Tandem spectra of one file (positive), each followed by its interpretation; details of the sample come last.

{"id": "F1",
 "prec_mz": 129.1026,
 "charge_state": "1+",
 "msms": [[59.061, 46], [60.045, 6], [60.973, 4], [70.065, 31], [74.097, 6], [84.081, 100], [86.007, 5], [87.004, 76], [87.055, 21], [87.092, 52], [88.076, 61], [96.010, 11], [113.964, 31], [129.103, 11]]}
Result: Mass differences fit C2H2O to 87.092, C3H6 to 87.055, CH3NO to 84.081. Tentative composition C6H13N2O+. Retention time: 372 s.

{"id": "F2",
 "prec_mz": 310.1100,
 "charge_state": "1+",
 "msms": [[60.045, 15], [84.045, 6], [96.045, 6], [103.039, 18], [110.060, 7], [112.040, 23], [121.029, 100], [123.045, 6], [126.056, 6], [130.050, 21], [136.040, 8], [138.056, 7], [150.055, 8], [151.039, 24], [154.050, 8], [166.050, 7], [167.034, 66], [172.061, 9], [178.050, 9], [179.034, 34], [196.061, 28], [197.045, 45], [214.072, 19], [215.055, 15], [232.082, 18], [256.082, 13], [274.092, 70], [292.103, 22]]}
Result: Small ions: 154.050 C7H8NO3+, 130.050 C5H8NO3+, 112.040 C5H6NO2+, 103.039 C4H7O3+, 60.045 C2H6NO+. No formula scored well. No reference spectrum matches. Retention time: 509 s.

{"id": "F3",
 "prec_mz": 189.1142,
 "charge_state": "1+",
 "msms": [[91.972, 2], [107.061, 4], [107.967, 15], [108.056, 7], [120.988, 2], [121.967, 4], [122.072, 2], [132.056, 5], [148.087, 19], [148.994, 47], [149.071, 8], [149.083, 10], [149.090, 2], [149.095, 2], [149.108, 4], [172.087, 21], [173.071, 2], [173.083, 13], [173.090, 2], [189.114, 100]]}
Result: Mass differences fit NH3 to 172.087. Tentative composition C10H13N4+. The call may need more than this one scan. Retention time: 438 s.

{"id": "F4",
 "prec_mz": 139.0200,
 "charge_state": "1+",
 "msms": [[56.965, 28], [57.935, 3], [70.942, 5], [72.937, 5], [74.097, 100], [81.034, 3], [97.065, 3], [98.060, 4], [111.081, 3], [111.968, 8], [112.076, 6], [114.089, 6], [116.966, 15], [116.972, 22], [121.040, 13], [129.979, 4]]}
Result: No formula scored well. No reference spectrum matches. Retention time: 534 s.

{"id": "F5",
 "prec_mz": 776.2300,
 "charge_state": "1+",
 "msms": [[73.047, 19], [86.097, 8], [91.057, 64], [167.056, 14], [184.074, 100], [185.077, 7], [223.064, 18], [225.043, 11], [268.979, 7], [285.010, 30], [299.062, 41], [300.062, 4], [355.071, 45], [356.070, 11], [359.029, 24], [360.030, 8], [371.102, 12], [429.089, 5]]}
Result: Reads as siloxane background ion. Retention time: 376 s.

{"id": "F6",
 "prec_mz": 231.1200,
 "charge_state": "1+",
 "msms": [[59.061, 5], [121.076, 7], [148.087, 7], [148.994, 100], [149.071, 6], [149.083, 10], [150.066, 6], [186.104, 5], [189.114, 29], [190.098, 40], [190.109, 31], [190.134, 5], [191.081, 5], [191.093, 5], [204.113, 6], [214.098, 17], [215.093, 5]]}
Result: Small ions: 149.083 C7H9N4+, 148.087 C8H10N3+. No formula scored well. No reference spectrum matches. Retention time: 407 s.

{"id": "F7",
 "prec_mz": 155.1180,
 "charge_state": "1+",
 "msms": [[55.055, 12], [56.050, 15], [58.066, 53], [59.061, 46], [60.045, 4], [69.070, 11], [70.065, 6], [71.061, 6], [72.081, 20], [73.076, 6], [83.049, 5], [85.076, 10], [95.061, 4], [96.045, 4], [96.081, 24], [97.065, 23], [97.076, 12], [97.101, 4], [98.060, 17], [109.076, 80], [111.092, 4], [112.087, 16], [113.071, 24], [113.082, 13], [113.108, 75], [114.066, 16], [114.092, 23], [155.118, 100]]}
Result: Mass differences fit C2H2O to 113.108, C3H6 to 113.071, C2H6O to 109.076. Ion C8H15N2O+, likely [M+H]+ of C8H14N2O; structure open. Retention time: 437 s.

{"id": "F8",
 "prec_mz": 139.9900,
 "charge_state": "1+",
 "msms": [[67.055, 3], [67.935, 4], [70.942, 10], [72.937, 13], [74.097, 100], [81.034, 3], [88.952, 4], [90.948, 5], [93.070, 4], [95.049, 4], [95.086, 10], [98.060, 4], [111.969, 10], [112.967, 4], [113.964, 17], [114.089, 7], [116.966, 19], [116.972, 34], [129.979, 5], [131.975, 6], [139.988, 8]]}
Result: Reads as inorganic or metal-containing ion. Retention time: 525 s.

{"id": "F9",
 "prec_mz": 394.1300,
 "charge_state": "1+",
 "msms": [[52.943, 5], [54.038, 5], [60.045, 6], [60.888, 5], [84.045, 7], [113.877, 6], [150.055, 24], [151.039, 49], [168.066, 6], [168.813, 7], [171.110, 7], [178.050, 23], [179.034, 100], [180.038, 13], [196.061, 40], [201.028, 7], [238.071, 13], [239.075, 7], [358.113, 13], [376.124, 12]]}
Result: Small ions: 168.066 C8H10NO3+, 84.045 C4H6NO+, 60.045 C2H6NO+. Ranked ion formulas (unconfirmed): C22H20NO6+ (63% of fragment height). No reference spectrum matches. Retention time: 518 s.

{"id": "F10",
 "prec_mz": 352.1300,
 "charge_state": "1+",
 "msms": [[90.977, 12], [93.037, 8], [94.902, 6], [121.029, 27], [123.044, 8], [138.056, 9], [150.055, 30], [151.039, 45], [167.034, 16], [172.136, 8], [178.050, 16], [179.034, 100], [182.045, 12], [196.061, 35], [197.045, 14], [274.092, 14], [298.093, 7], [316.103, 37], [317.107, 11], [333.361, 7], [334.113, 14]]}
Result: Small ions: 138.056 C7H8NO2+, 123.044 C7H7O2+. No formula scored well. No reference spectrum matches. Retention time: 517 s.

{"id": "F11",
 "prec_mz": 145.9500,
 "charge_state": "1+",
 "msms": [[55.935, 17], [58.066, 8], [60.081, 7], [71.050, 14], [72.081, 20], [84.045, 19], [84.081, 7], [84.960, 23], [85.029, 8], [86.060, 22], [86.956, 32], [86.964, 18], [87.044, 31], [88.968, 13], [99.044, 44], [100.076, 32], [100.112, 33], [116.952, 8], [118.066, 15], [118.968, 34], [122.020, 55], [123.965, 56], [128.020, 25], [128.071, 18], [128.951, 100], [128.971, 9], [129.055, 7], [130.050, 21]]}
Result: No formula scored well. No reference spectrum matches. Retention time: 501 s.

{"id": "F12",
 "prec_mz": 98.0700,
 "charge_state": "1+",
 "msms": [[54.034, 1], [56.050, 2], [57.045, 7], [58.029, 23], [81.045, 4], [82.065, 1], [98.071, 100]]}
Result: Ion formula C4H8N3+; adduct and structure open. Retention time: 391 s.

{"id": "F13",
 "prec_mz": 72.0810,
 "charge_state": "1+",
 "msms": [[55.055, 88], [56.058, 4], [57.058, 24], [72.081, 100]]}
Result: Mass differences fit NH3 to 55.055. Ion formula C4H10N+; adduct and structure open. Retention time: 523 s.

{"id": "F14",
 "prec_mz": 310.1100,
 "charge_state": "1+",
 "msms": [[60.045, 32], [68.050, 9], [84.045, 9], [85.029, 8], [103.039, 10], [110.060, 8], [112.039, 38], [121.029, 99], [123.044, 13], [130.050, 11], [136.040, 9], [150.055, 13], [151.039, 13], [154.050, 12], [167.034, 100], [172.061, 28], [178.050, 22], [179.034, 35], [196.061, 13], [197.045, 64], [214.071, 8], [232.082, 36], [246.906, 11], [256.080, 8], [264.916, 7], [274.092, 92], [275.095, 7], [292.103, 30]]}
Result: Small ions: 154.050 C7H8NO3+, 130.050 C5H8NO3+, 123.044 C7H7O2+, 112.039 C5H6NO2+, 60.045 C2H6NO+. No formula scored well. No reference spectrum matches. Retention time: 489 s.

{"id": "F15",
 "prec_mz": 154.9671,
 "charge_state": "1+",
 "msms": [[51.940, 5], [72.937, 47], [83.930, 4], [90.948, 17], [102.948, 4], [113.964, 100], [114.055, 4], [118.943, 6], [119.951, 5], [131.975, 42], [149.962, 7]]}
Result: Reads as inorganic or metal-containing ion. Retention time: 495 s.

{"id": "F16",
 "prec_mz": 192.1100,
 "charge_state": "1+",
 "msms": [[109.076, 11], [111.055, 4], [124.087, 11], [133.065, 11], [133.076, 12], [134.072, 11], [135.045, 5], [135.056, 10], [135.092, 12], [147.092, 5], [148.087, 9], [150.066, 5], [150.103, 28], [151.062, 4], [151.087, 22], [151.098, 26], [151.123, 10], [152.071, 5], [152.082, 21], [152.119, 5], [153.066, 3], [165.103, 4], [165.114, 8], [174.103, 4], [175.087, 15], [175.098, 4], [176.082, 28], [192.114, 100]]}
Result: Small ions: 152.119 C8H14N3+, 124.087 C6H10N3+, 111.055 C5H7N2O+, 109.076 C6H9N2+. No formula scored well. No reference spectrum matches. Retention time: 441 s.

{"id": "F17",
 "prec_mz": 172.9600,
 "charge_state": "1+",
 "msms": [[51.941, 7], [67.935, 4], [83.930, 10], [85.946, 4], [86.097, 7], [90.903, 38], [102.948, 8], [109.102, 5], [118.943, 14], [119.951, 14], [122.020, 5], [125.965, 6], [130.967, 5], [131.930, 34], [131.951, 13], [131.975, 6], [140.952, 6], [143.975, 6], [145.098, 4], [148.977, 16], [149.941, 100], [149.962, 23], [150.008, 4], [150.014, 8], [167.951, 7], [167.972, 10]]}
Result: Reads as inorganic or metal-containing ion. Retention time: 501 s.

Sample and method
Organism or sample type: Mus musculus
Acquired on: Q Exactive
Time: 10 weeks
Material: blood plasma
Study: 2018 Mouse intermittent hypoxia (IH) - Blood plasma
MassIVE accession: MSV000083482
